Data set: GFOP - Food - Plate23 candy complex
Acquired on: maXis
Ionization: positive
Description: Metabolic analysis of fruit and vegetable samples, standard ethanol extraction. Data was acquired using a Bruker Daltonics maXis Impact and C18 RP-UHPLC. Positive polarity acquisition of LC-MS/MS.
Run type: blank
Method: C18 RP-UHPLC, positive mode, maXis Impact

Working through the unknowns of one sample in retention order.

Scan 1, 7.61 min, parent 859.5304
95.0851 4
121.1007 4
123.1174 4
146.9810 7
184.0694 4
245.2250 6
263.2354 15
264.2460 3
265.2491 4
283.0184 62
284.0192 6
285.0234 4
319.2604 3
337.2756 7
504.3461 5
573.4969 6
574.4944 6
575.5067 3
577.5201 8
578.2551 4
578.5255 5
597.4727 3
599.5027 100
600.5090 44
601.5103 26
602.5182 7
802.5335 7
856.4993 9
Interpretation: Tentatively the lipid PI 36:4 (C45H79O13P, [M+H]+).
Peak formulas, by exact mass: 121.1007 C9H13+; 245.2250 C18H29+; 263.2354 C18H31O+; 573.4969 C34H70O4P+; 577.5201 C37H69O4+; 599.5027 C39H67O4+

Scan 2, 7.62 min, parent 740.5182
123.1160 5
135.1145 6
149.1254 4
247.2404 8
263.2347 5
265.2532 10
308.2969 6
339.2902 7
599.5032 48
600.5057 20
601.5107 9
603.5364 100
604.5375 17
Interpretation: Tentatively the lipid PE 34:1 (C39H76NO8P, [M+Na]+). Another ion of the same compound would help confirm this.
Peak formulas, by exact mass: 123.1160 C9H15+; 247.2404 C18H31+; 265.2532 C18H33O+

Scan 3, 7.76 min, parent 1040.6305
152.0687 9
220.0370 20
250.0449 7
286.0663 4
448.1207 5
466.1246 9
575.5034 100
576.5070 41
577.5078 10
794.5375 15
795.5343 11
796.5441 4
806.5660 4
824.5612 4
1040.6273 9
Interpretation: Likely formula C51H94NO18P ([M+H]+, ion C51H95NO18P+).
Peak formulas, by exact mass: 220.0370 C7H11NO5P+; 286.0663 C8H17NO8P+; 575.5034 C37H67O4+; 1040.6273 C51H95NO18P+ (precursor)

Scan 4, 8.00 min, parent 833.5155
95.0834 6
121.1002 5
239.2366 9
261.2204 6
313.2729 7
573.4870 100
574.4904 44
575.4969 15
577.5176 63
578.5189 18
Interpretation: Likely formula C43H77O13P ([M+H]+, ion C43H78O13P+). Class: Glycerophospholipids.
Peak formulas, by exact mass: 121.1002 C9H13+; 239.2366 C16H31O+; 261.2204 C18H29O+; 313.2729 C19H37O3+; 573.4870 C37H65O4+; 577.5176 C37H69O4+

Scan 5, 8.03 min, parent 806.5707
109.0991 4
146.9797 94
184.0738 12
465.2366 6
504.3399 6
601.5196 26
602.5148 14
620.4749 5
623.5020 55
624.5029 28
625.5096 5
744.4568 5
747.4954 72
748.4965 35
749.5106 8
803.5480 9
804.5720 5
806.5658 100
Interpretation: Best ion formula, uncertain: C44H82NNaO8P+. Class: Glycerophospholipids.
Peak formulas, by exact mass: 465.2366 C23H39NaO6P+; 747.4954 C41H73NaO8P+; 806.5658 C44H82NNaO8P+ (precursor)

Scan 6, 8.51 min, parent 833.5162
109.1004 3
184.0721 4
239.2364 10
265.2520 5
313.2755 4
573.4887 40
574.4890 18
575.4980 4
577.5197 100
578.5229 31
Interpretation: Likely formula C43H77O13P ([M+H]+, ion C43H78O13P+). Class: Glycerophospholipids.
Peak formulas, by exact mass: 239.2364 C16H31O+; 265.2520 C18H33O+; 573.4887 C37H65O4+; 575.4980 C37H67O4+; 577.5197 C37H69O4+

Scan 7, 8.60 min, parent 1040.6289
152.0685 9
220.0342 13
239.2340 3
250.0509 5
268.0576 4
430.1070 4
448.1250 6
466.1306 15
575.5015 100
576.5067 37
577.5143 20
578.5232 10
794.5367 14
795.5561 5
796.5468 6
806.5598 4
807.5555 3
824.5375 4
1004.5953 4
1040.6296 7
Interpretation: Likely formula C51H94NO18P ([M+H]+, ion C51H95NO18P+).
Peak formulas, by exact mass: 268.0576 C8H15NO7P+; 575.5015 C37H67O4+; 577.5143 C37H69O4+; 578.5232 C33H73NO4P+; 795.5561 C45H79O11+; 796.5468 C44H79NO9P+; 806.5598 C42H80NO13+; 1040.6296 C51H95NO18P+ (precursor)

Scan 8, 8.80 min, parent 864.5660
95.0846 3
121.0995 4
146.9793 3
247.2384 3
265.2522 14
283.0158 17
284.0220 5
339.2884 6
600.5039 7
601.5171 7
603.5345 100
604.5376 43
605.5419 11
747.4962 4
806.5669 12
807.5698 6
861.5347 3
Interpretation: Tentatively the lipid PI 36:2 (C45H83O13P, [M+H]+). The selected precursor is its M+1 isotope peak.

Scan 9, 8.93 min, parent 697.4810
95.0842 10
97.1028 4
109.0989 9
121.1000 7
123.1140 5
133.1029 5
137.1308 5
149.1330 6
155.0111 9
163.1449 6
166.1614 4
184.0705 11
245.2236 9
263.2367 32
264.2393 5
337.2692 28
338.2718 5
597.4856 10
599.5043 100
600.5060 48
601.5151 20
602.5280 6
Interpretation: Tentatively the lipid PA 36:4 (C39H69O8P, [M+H]+).
Peak formulas, by exact mass: 121.1000 C9H13+; 263.2367 C18H31O+; 597.4856 C39H65O4+; 599.5043 C39H67O4+; 601.5151 C39H69O4+

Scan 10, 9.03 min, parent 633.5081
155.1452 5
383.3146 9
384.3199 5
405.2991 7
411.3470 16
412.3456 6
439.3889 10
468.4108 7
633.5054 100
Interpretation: Best ion formula, uncertain: C37H70NaO6+.
Peak formulas, by exact mass: 383.3146 C23H43O4+; 411.3470 C25H47O4+; 439.3889 C29H52NaO+; 633.5054 C37H70NaO6+ (precursor)

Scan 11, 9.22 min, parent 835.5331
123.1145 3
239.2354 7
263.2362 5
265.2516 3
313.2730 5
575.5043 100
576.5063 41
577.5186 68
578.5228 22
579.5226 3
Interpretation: Tentatively the lipid PI 34:2 (C43H79O13P, [M+H]+).
Peak formulas, by exact mass: 239.2354 C16H31O+; 263.2362 C18H31O+; 313.2730 C19H37O3+; 575.5043 C37H67O4+; 577.5186 C37H69O4+

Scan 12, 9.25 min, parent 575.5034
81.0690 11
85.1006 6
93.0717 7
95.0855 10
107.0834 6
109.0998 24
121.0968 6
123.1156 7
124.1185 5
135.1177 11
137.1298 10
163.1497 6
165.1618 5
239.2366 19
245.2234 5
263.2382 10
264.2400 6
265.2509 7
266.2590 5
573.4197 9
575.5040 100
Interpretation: Best ion formula, uncertain: C37H67O4+. This spectrum alone may not be enough to confirm it.
Peak formulas, by exact mass: 81.0690 C6H9+; 85.1006 C6H13+; 95.0855 C7H11+; 109.0998 C8H13+; 123.1156 C9H15+; 239.2366 C16H31O+; 265.2509 C18H33O+; 575.5040 C37H67O4+ (precursor)

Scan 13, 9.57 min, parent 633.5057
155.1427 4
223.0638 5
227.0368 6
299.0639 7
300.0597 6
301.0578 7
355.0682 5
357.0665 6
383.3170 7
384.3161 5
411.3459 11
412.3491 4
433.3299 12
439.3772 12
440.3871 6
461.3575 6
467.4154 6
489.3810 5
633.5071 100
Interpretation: Best ion formula, uncertain: C37H70NaO6+. This scan alone may not settle the call.

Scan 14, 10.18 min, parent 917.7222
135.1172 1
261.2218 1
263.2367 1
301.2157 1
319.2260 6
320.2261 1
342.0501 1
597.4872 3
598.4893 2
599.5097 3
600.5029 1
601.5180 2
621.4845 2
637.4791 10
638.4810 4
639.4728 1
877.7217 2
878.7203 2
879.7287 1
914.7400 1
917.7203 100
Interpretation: Best ion formula, uncertain: C57H98NaO7+.
Peak formulas, by exact mass: 135.1172 C10H15+; 261.2218 C18H29O+; 263.2367 C18H31O+; 301.2157 C20H29O2+; 319.2260 C20H31O3+; 597.4872 C39H65O4+; 598.4893 C37H67NaO4+•; 917.7203 C57H98NaO7+ (precursor)

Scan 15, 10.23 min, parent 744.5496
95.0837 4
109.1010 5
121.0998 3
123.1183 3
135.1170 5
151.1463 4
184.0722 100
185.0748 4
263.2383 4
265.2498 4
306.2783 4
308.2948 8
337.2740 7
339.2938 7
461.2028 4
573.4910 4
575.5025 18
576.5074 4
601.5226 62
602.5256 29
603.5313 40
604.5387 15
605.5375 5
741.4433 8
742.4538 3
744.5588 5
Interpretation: Best ion formula, uncertain: C41H79NO8P+. Class: Glycerophospholipids. This scan alone may not settle the call.
Peak formulas, by exact mass: 109.1010 C8H13+; 135.1170 C10H15+; 184.0722 C5H15NO4P+; 306.2783 C20H36NO+; 308.2948 C20H38NO+; 337.2740 C21H37O3+; 575.5025 C37H67O4+; 603.5313 C39H71O4+; 604.5387 C35H75NO4P+; 744.5588 C41H79NO8P+ (precursor)

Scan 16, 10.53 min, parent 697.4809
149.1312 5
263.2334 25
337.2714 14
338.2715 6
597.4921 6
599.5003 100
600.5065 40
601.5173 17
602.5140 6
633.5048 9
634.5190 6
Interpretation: Tentatively the lipid PA 36:4 (C39H69O8P, [M+H]+).
Peak formulas, by exact mass: 149.1312 C11H17+; 337.2714 C21H37O3+; 599.5003 C39H67O4+; 601.5173 C39H69O4+
